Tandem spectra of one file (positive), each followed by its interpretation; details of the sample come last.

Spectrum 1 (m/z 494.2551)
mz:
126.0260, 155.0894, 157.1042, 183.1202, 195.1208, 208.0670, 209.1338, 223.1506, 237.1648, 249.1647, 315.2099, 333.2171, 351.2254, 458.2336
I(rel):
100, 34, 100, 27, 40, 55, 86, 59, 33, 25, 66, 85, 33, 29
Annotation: Ion formula C26H40NO6S+; adduct and structure open. Estimated probability 0.95. tR 2.8 min.
Peak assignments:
- 155.0894 C9H15S+
- 157.1042 C9H17S+
- 183.1202 C11H19S+
- 223.1506 C14H23S+
- 315.2099 C24H27+ (loss of C2H13NO6S)
- 458.2336 C26H36NO4S+ (loss of 2 H2O)

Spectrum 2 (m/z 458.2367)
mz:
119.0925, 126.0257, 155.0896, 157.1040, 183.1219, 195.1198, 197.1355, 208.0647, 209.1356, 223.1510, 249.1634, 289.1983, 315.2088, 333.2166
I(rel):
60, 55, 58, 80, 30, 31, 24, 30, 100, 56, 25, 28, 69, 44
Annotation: Best ion formula, uncertain: C26H36NO4S+. Another ion of the same compound would help confirm this. Estimated probability 0.51. tR 2.9 min.
Peak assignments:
- 155.0896 C9H15S+
- 157.1040 C9H17S+
- 195.1198 C12H19S+
- 197.1355 C12H21S+
- 208.0647 C7H14NO4S+
- 209.1356 C13H21S+
- 223.1510 C14H23S+
- 249.1634 C19H21+
- 289.1983 C19H29S+ (loss of C7H7NO4)
- 315.2088 C24H27+ (loss of C2H9NO4S)

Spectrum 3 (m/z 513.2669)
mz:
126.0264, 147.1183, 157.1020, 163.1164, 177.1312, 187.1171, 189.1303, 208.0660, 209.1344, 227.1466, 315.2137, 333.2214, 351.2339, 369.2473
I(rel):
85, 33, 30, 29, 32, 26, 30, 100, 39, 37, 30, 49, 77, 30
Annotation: Best ion formula, uncertain: C26H42NO7S+. What was isolated is the M+1 isotope of that ion. Estimated probability 0.55. tR 2.9 min.

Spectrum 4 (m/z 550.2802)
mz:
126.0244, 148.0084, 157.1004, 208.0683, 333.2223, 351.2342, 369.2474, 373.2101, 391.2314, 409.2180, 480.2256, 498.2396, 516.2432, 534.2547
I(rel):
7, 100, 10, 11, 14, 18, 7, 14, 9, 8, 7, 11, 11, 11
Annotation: Best ion formula, uncertain: C26H46NO9S+. What was isolated is the M+2 isotope of that ion. tR 3.1 min.

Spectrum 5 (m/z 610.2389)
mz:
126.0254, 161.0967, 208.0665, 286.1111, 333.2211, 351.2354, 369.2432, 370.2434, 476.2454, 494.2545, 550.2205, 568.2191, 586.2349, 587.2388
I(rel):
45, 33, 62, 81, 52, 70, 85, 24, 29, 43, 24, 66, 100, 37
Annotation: Best ion formula, uncertain: C26H44NO11S2+. Class: Steroids and steroid derivatives. This scan alone may not settle the call. Estimated probability 0.85. tR 3.1 min.
Peak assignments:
- 161.0967 C11H13O+
- 568.2191 C24H42NO10S2+ (loss of C2H2O)

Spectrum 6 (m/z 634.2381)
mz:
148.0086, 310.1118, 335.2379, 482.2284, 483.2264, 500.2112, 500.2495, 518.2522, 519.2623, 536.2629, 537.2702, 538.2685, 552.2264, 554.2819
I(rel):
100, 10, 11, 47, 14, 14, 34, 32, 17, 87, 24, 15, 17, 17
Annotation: Mass differences fit SO3 to 554.2819, H3PO4 to 536.2629. No confident formula. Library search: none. tR 3.2 min.

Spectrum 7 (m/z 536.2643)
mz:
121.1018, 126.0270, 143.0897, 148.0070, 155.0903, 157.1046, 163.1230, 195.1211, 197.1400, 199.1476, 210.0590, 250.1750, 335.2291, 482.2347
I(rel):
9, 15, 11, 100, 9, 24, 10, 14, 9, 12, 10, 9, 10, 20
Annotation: Ion C26H43NNaO7S+, likely [M+Na]+ of C26H43NO7S; structure open. Class: Steroids and steroid derivatives. This scan alone may not settle the call. Estimated probability 0.89. tR 3.3 min.
Peak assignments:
- 121.1018 C9H13+
- 143.0897 C8H15S+
- 148.0070 C4H6NO3S+
- 157.1046 C9H17S+
- 199.1476 C15H19+
Candidates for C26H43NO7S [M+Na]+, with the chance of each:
- 7-oxo-taurodeoxycholate, CC(CCC(=O)NCCS(=O)(=O)O)C1CCC2C3C(=O)CC4CC(O)CCC4(C)C3CC(O)C12C (0.20)
- something else (0.80)

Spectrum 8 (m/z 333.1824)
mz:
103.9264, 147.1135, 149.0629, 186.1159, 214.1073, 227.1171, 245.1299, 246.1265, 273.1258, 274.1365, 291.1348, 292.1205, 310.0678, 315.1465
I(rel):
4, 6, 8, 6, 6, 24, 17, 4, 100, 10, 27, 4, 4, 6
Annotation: Ion C18H25N2O4+, likely [M+H]+ of C18H24N2O4; structure open. tR 3.4 min.

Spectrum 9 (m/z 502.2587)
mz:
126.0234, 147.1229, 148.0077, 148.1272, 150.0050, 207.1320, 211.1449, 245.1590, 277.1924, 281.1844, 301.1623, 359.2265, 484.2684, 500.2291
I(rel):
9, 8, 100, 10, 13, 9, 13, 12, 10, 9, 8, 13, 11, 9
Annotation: Ion formula C26H41NNaO5S+; adduct and structure open. Another ion of the same compound would help confirm this. tR 3.7 min.

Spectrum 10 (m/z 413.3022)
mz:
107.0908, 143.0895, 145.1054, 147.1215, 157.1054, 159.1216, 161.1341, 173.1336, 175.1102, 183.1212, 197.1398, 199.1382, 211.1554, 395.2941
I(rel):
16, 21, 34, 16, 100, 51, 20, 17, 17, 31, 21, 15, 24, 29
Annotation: Best ion formula, uncertain: C27H41O3+. Some main peaks are unassigned, so the spectrum may be mixed. tR 4.1 min.

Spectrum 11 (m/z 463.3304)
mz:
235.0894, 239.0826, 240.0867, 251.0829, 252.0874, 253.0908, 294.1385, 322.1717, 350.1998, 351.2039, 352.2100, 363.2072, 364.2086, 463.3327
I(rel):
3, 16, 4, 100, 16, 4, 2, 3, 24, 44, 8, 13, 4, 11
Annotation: [M+H]+ of C30H42N2O2; a weak lead is 1,4-bis(octylamino)anthracene-9,10-dione, CCCCCCCCNc1ccc(NCCCCCCCC)c2c1C(=O)c1ccccc1C2=O or something close to it. Class: Anthracenes. Estimated probability 0.53. tR 9.0 min.
Peak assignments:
- 239.0826 C14H11N2O2+
- 351.2039 C22H27N2O2+ (loss of C8H16)
- 363.2072 C23H27N2O2+ (loss of C7H16)
- 463.3327 precursor
Candidates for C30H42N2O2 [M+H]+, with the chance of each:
- 1,4-bis(octylamino)anthracene-9,10-dione, CCCCCCCCNc1ccc(NCCCCCCCC)c2c1C(=O)c1ccccc1C2=O (0.26)
- 1,4-bis(2-ethylhexylamino)anthracene-9,10-dione, CCCCC(CC)CNc1ccc(NCC(CC)CCCC)c2c1C(=O)c1ccccc1C2=O (0.26)
- something else (0.48)

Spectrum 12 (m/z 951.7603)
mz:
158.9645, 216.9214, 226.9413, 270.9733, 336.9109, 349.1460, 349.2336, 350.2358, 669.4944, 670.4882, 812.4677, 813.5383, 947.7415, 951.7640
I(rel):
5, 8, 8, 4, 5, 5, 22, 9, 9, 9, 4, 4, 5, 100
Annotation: Best ion formula, uncertain: C58H104NaO8+. Another ion of the same compound would help confirm this. tR 9.2 min.

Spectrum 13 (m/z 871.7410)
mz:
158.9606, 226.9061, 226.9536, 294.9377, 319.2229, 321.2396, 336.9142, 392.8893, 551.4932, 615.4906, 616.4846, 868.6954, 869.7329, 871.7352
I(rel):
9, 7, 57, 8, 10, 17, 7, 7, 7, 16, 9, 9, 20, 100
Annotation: Best ion formula, uncertain: C53H100NaO7+. This scan alone may not settle the call. tR 9.5 min.

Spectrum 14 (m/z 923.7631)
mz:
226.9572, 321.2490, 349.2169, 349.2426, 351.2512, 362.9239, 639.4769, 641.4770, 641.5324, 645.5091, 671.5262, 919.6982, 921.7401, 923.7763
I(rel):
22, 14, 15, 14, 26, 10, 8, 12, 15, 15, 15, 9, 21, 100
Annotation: Likely siloxane background ion. This scan alone may not settle the call. Estimated probability 0.93. tR 9.7 min.

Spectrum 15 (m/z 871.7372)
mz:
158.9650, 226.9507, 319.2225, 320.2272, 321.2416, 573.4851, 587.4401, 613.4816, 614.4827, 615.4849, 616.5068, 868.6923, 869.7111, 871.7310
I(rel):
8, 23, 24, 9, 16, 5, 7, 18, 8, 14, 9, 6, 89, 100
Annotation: Best ion formula, uncertain: C53H100NaO7+. tR 10.5 min.

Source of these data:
Source given for the study: animalia
MS platform: maXis
Preparation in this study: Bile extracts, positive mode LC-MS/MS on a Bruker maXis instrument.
Material: bile
Method: positive mode LC-MS/MS, maXis
Dataset: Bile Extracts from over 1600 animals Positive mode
